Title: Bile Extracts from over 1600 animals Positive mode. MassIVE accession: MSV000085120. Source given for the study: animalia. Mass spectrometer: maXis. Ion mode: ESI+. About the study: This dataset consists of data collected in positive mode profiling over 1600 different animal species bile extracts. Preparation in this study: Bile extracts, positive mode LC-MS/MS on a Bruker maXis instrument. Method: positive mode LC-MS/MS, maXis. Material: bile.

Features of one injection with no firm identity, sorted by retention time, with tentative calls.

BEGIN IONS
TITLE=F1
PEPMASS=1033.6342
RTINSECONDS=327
253.1897 2
365.3196 27 C27H41+
366.3212 6
383.3288 44
384.3311 18
385.3348 2
401.3405 26 C27H45O2+
402.3458 7
403.3525 2
459.3449 3
462.2658 7
463.1842 4
463.2849 77 C30H39O4+
464.2916 28 C30H40O4+•
465.2947 10
480.2642 3
481.2968 100
482.2960 25
483.3019 10
499.3068 4
506.3327 3
517.3201 6
855.7045 2
954.6843 2
END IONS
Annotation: Ion formula probably C54H97O14S2+.

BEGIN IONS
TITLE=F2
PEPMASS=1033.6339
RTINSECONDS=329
142.9388 3
365.3163 42
366.3221 7
383.3275 58
384.2910 4
384.3352 22
401.3406 37 C27H45O2+
402.3228 10
403.3510 5
419.3402 5
436.3820 4
441.2912 4
441.3376 11 C29H45O3+
462.2691 14
463.1960 7
463.2863 91
464.2916 37
465.2883 12
466.2959 5
480.2538 5
480.2876 7
481.1212 3
481.2011 12
481.3004 100
482.2959 30
483.2760 9
500.1943 3
501.2858 4
503.3204 6
506.3231 5
516.1880 3
516.2662 4
517.2774 5
518.3074 3
561.2719 4
586.3177 4
END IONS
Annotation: Ion formula probably C54H97O14S2+.

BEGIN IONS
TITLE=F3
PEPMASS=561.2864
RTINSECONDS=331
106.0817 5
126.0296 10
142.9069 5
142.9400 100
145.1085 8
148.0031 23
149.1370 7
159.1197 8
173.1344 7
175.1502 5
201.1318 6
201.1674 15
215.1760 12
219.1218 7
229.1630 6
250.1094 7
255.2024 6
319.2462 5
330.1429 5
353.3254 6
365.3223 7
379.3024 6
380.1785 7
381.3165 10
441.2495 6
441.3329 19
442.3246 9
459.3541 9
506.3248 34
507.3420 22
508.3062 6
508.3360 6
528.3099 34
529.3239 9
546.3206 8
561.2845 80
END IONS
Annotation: Low-mass fragments fit 173.1344 C13H17+, 145.1085 C5H13N4O+. Formula: undetermined. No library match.

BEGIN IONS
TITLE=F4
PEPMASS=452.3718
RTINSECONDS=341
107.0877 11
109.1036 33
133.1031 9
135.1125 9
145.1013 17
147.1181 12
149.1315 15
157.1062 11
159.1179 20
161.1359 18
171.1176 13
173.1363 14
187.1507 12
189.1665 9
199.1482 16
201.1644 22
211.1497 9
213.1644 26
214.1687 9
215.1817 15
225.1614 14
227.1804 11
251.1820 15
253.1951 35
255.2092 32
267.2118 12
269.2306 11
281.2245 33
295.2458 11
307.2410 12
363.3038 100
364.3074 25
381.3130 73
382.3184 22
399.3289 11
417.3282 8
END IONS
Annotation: Ion formula probably C27H50NO4+. This scan alone may not settle the call.

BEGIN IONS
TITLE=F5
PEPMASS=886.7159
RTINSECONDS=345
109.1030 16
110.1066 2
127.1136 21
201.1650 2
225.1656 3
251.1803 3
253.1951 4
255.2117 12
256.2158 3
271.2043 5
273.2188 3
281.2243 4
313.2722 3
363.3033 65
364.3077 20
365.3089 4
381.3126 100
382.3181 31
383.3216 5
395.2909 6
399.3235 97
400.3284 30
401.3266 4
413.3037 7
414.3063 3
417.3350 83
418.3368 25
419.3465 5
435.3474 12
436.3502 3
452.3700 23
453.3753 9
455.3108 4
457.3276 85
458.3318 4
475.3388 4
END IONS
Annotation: Ion formula probably C54H96NO8+. Another ion of the same compound would help confirm this.

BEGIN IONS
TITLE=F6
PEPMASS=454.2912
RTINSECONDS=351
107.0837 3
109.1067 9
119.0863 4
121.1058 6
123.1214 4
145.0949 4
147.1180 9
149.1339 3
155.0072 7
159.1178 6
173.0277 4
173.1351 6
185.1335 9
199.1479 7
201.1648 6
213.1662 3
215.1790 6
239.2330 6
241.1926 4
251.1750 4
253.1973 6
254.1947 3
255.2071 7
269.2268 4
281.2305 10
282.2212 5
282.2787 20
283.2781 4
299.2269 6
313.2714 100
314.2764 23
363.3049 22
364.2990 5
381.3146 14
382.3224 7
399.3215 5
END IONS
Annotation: The ion is C21H45NO7P+.

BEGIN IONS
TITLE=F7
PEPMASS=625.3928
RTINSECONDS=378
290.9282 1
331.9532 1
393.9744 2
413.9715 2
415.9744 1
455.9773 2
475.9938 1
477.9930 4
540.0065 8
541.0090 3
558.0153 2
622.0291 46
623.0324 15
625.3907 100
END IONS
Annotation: The ion is C32H58NaO10+. Another ion of the same compound would help confirm this.

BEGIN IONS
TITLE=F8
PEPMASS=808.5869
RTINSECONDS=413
95.0918 4
102.9694 4
104.0984 4
123.0854 4
133.0865 5
146.9824 100
147.0833 4
164.9939 5
184.0733 70 C5H15NO4P+
185.0795 4
291.2238 8
306.2620 4
360.8078 4
441.1351 5
465.2619 5 C22H42O8P+
490.2078 4
506.3570 5
603.5365 14 C39H71O4+
604.5311 7 C38H70NO4+
625.5177 41
626.5226 18
627.5311 6
647.3906 4
749.5115 30 C43H74O8P+ (C3H9N lost)
750.3832 8
750.4485 4
750.5139 13
751.5075 5
776.6185 4
804.4622 6
805.4044 4
805.4563 6
806.4888 4
808.5790 44 C46H83NO8P+ precursor
END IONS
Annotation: Ion formula probably C46H83NO8P+. Likely class: Glycerophospholipids. This scan alone may not settle the call.

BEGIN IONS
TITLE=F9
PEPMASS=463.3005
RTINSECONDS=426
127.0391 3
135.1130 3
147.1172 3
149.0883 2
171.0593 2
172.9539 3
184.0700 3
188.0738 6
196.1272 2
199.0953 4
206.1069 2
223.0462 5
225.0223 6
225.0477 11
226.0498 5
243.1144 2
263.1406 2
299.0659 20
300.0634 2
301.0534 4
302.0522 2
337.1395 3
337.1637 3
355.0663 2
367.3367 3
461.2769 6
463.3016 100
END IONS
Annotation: Low-mass fragments fit 147.1172 C11H15+, 135.1130 C5H15N2O2+. Formula: undetermined. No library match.

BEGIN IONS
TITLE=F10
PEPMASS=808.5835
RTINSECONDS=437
95.0846 2
109.1088 4
137.1254 2
146.9832 100 C2H5NaO4P+
147.9854 5
164.9942 6
184.0741 36
188.0097 2
325.2053 3
349.2152 3
443.2455 2
465.1910 2
465.2395 6 C23H39NaO6P+
603.5355 23
604.4896 4
604.5283 9
605.5395 3
625.3309 2
625.3703 2
625.5160 58
626.5193 32
627.4777 4
627.5211 7
749.3447 2
749.3928 4
749.5108 39 C41H75NaO8P+ (C3H9N lost)
750.5124 17
751.5144 5
808.5823 37 C44H84NNaO8P+ precursor
END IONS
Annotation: The ion is C44H84NNaO8P+. Likely class: Glycerophospholipids.

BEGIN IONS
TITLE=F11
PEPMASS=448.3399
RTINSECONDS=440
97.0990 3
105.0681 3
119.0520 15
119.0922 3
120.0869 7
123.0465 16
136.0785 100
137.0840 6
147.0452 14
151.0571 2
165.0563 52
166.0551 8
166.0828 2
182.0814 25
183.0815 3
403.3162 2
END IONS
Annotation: Ion formula probably C27H46NO4+. Another ion of the same compound would help confirm this. Much of the strong signal is not assigned to this ion.

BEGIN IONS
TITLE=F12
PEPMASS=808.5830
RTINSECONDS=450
109.1041 3
120.0831 3
123.1166 2
146.9832 100 C2H5NaO4P+
147.9894 2
164.9943 7
166.0876 5 C9H12NO2+
184.0751 27
263.2349 3
267.2650 3
465.2415 4 C23H39NaO6P+
469.2694 2
603.4431 3
603.5356 26
604.5337 10
605.5380 3
625.3607 2
625.5121 57
626.5192 26
627.5225 6
749.5099 36 C41H75NaO8P+ (C3H9N lost)
750.5142 19
751.5208 6
808.5815 43 C44H84NNaO8P+ precursor
END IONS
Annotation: The ion is C44H84NNaO8P+. Likely class: Glycerophospholipids.

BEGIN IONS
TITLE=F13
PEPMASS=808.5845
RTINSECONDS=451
95.0911 3
146.9831 100 C2H5NaO4P+
147.9879 3
164.9909 6
184.0760 24 C12H10NO+
263.2329 2
465.2329 5
603.5319 26
604.5349 10
605.5430 3
625.5139 60
626.4247 2
626.5203 26
627.5256 8
749.5114 39 C41H75NaO8P+ (C3H9N lost)
750.5149 20 C41H76NaO8P+•
751.5053 4
808.5872 40 C44H84NNaO8P+ precursor
END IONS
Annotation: The ion is C44H84NNaO8P+. Likely class: Glycerophospholipids.

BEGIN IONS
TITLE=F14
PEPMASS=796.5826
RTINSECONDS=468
95.0923 3
146.9818 37
147.9844 4
164.9853 6
166.0985 5
184.0218 5
184.0750 100 C5H15NO4P+
185.0751 7
186.0769 3
192.1275 3
200.9491 3
226.9491 4
264.2764 4
265.2620 3
453.2360 3
526.3273 3
542.4862 4
591.4529 5 C36H64O4P+
591.5128 6 C34H72O5P+
591.5471 5 C35H76O4P+
592.5319 6 C37H70NO4+
599.5023 6 C39H67O4+
613.4262 3
613.5142 19
614.4897 5 C35H69NO5P+
668.5028 4 C38H71NO6P+
727.4895 5
727.5460 4
737.4059 4
737.5037 8
738.5113 8 C41H73NO8P+ (C4H10 lost)
749.5033 8
786.5858 3
786.6245 4
787.6015 3
796.5936 6 C45H83NO8P+ precursor
END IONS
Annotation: Ion formula probably C45H83NO8P+.

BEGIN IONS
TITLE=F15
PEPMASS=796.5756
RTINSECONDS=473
123.1129 4
135.0023 4
146.9392 4
146.9844 57 C4H4O4P+
147.9755 4
158.9580 4
183.9927 5
184.0315 6
184.0743 100 C5H15NO4P+
185.0400 3
200.9460 4
226.9414 4
429.2485 4
591.5229 18
592.5024 4
592.5443 4
599.5082 3
611.4877 3
613.4138 4
613.4653 8
613.5165 14
614.5242 10
615.5198 4
623.5175 3
625.5177 6
626.5068 4
626.5555 3
723.4924 5
724.4911 7 C40H71NO8P+ (C5H12 lost)
727.4647 7
735.4938 3
737.5151 23 C42H74O8P+ (C3H9N lost)
738.5252 10
749.4943 7
782.5545 4
796.5858 14 C45H83NO8P+ precursor
END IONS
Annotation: Ion formula probably C45H83NO8P+. This scan alone may not settle the call.

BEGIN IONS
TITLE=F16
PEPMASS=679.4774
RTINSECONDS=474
134.9970 4
149.1012 4
175.1236 4
184.0763 100 C12H10NO+
185.0741 17
186.0797 7
200.9547 11
204.0841 4
264.2691 6 C18H34N+
270.9790 4
329.1983 4
476.3048 15
477.2990 5
493.2709 4
560.2687 4
679.4788 92 C38H68N2O6P+ precursor
END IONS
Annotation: Probably SM 33:6;O2, C38H67N2O6P, as [M+H]+.
